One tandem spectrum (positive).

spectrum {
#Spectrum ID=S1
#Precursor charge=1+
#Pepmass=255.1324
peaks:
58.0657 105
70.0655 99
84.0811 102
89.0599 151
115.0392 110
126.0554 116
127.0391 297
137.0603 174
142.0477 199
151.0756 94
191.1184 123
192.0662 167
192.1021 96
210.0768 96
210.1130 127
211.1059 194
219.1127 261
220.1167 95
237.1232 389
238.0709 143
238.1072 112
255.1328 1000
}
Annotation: Ion formula probably C10H20N2NaO4+. Eluted at 0.6 min.
Peak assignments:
  58.0657: C3H8N+
  70.0655: C4H8N+
  84.0811: C5H10N+
  89.0599: C4H9O2+
  115.0392: C5H7O3+
  126.0554: C6H8NO2+
  127.0391: C6H7O3+
  137.0603: C8H9O2+
  142.0477: C4H9NNaO3+
  151.0756: C9H11O2+
  211.1059: C8H16N2NaO3+
  255.1328: C10H20N2NaO4+ (precursor)
